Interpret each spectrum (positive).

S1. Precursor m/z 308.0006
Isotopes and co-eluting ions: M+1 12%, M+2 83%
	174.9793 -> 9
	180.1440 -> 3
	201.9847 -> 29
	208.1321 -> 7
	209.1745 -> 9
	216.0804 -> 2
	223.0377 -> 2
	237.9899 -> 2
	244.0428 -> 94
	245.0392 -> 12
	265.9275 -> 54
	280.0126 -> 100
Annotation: Likely inorganic or metal-containing ion. This scan alone may not settle the call. tR 39 s. CE 35.

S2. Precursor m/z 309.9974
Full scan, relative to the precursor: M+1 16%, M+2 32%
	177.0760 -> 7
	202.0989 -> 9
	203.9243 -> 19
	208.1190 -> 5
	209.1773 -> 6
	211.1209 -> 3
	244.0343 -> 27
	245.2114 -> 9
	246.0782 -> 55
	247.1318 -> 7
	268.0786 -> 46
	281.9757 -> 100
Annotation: Likely inorganic or metal-containing ion. This scan alone may not settle the call. tR 37 s. CE 35.

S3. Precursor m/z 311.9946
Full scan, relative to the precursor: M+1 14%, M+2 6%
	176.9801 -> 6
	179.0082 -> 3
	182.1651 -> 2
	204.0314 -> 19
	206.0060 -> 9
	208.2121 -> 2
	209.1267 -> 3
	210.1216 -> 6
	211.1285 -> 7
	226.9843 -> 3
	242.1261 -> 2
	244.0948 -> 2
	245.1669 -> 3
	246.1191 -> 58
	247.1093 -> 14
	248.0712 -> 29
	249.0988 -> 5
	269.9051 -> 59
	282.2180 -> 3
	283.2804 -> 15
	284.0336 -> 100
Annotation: Likely inorganic or metal-containing ion. This scan alone may not settle the call. tR 38 s. CE 35.

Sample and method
Study organism: Brassica oleracea var. capitata
MS platform: LTQ-FT (Thermo Fisher Scientific)
This injection: tissue: leaf; organism: Brassica oleracea var. capitata; cultivar: Teruyoshi
Project: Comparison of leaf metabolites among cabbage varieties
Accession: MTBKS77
